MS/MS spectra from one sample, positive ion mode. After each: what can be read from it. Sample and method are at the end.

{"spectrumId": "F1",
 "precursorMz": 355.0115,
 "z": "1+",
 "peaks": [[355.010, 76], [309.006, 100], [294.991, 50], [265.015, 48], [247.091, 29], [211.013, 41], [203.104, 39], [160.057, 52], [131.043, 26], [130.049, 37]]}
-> Neutral losses: CH2O2 to 309.006, C2H4O2 to 294.991. No confident formula. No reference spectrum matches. Retention time: 877 s.

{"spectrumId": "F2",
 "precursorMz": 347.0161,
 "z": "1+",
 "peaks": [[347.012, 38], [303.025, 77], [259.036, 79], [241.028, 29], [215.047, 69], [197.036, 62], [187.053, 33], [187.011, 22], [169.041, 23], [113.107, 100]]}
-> Neutral losses: CO2 to 303.025. By mass alone: 113.107 C6H13N2+. No confident formula. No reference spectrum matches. Retention time: 865 s.

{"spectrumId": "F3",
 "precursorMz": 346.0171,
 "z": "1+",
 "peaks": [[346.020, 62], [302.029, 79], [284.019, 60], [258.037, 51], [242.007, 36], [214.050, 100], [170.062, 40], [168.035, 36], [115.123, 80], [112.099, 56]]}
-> By mass alone: 115.123 C6H15N2+. No confident formula. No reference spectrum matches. Retention time: 855 s.

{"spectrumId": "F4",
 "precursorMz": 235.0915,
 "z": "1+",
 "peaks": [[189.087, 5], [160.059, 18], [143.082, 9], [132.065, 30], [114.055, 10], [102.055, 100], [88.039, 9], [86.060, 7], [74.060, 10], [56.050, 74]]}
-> Tentatively Ethylenediaminetriacetic acid, O=C(O)CNCCN(CC(=O)O)CC(=O)O (C8H14N2O6, [M+H]+). Class: Carboxylic acids and derivatives. Confidence 0.70. Retention time: 848 s.
Structure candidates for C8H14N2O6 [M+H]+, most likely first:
- Ethylenediaminetriacetic acid, O=C(O)CNCCN(CC(=O)O)CC(=O)O: 0.70
- other: 0.30
Peak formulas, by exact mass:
- 56.050 C3H6N+
- 74.060 C3H8NO+
- 86.060 C4H8NO+
- 88.039 C3H6NO2+
- 102.055 C4H8NO2+
- 114.055 C5H8NO2+
- 132.065 C5H10NO3+
- 143.082 C6H11N2O2+
- 160.059 C6H10NO4+
- 189.087 C7H13N2O4+

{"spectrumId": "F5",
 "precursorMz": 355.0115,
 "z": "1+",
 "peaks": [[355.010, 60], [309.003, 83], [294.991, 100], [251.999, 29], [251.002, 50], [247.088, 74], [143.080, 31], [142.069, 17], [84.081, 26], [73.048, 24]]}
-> Neutral losses: C2H4O2 to 294.991. By mass alone: 84.081 C5H10N+. No confident formula. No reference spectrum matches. Retention time: 908 s.

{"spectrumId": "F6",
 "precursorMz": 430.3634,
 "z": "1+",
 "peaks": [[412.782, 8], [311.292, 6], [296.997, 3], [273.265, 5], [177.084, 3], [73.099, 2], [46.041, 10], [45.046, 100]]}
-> Ranked ion formulas (unconfirmed): C23H48N3O4+, score 0.44. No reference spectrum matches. Retention time: 934 s.

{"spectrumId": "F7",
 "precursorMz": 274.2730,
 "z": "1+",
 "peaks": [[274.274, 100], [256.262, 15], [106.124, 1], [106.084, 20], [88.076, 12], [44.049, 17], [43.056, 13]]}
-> The ion is C16H36NO2+. Confidence 1.00. Retention time: 998 s.
Peak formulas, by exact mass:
- 44.049 C2H6N+
- 88.076 C4H10NO+
- 256.262 C16H34NO+
- 274.274 precursor

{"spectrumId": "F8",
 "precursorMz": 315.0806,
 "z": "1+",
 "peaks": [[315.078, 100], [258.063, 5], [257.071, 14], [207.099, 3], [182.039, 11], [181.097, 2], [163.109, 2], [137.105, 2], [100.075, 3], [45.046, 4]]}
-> Tentative composition C10H16N2NaO8+. Retention time: 835 s.

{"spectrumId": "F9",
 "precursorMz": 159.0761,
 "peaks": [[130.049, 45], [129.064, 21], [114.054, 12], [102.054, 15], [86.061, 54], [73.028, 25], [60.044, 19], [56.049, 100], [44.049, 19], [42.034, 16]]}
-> Likely formula C6H10N2O3 ([M+H]+, ion C6H11N2O3+). Class: Carboxylic acids and derivatives. Confidence 0.81. Retention time: 862 s.
Peak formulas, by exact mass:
- 42.034 C2H4N+
- 44.049 C2H6N+
- 56.049 C3H6N+
- 60.044 C2H6NO+
- 73.028 C3H5O2+
- 86.061 C4H8NO+
- 102.054 C4H8NO2+
- 114.054 C5H8NO2+
- 130.049 C5H8NO3+

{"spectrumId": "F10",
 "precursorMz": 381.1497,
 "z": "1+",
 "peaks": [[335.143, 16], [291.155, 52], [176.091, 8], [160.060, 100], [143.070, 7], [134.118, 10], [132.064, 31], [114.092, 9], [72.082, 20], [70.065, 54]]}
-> Tentatively EGTA, O=C(O)CN(CCOCCOCCN(CC(=O)O)CC(=O)O)CC(=O)O (C14H24N2O10, [M+H]+). Class: Carboxylic acids and derivatives. Confidence 0.63. Retention time: 856 s.
Structure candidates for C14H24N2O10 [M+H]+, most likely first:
- EGTA, O=C(O)CN(CCOCCOCCN(CC(=O)O)CC(=O)O)CC(=O)O: 0.63
- O=COCN(CCOCCOCCN(CC(=O)O)CC(=O)O)COC=O: 0.06
- CCN(CC(=O)O)C(OCCOC(C(=O)O)N(CC)CC(=O)O)C(=O)O: 0.04
- CC(OCCN(CC(=O)O)CC(=O)O)OCCN(CC(=O)O)CC(=O)O: 0.04
- C=C(OO)N(CCOCCOCCN(CC(=O)O)CC(=O)O)C(=C)OO: 0.03
- other: 0.20
Peak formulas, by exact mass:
- 70.065 C4H8N+
- 114.092 C6H12NO+
- 134.118 C6H16NO2+
- 143.070 C7H11O3+
- 160.060 C6H10NO4+
- 176.091 C7H14NO4+
- 291.155 C12H23N2O6+
- 335.143 C13H23N2O8+

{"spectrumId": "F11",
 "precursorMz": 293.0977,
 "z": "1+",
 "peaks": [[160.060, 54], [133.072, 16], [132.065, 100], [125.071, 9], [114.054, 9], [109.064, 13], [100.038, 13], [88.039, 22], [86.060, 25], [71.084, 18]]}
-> Tentatively EDTA, O=C(O)CN(CCN(CC(=O)O)CC(=O)O)CC(=O)O (C10H16N2O8, [M+H]+). Class: Carboxylic acids and derivatives. Confidence 0.60. Retention time: 831 s.
Structure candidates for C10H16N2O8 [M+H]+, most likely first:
- EDTA, O=C(O)CN(CCN(CC(=O)O)CC(=O)O)CC(=O)O: 0.60
- other: 0.40
Peak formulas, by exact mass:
- 86.060 C4H8NO+
- 88.039 C3H6NO2+
- 100.038 C4H6NO2+
- 109.064 C7H9O+
- 114.054 C5H8NO2+
- 125.071 C6H9N2O+
- 132.065 C5H10NO3+
- 160.060 C6H10NO4+

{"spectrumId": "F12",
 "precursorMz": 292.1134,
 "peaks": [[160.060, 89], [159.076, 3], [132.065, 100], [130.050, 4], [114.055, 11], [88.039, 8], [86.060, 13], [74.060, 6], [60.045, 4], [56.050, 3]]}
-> Tentatively NC(=O)CN(CCN(CC(=O)O)CC(=O)O)CC(=O)O (C10H17N3O7, [M+H]+). Class: Carboxylic acids and derivatives. Confidence 0.69. Retention time: 848 s.
Structure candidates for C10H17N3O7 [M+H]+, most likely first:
- NC(=O)CN(CCN(CC(=O)O)CC(=O)O)CC(=O)O: 0.69
- other: 0.31
Peak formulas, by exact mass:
- 74.060 C3H8NO+
- 86.060 C4H8NO+
- 88.039 C3H6NO2+
- 114.055 C5H8NO2+
- 132.065 C5H10NO3+
- 160.060 C6H10NO4+

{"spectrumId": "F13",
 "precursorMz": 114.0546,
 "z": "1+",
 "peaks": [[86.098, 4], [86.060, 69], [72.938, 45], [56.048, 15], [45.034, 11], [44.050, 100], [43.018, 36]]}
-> Likely formula C5H7NO2 ([M+H]+, ion C5H8NO2+). Confidence 0.70. Retention time: 828 s.
Peak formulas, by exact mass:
- 43.018 C2H3O+
- 44.050 C2H6N+
- 45.034 C2H5O+
- 86.060 C4H8NO+

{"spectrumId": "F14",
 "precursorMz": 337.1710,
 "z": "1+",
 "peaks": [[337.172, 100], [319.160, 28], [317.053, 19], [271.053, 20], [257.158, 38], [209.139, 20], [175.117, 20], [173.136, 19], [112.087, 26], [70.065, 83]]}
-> Neutral losses: H2O to 319.160, C6H10O5 to 175.117. By mass alone: 70.065 C4H8N+. No confident formula. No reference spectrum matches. Retention time: 834 s.

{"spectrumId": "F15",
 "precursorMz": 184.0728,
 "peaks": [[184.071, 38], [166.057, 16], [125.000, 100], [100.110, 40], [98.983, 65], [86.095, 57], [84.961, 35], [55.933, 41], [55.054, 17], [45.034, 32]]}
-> The ion is C5H15NO4P+. This scan alone may not settle the call. Retention time: 830 s.

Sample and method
Organism or sample type: Homo sapiens
Mass spectrometer: 6545 Q-TOF LC/MS
Study: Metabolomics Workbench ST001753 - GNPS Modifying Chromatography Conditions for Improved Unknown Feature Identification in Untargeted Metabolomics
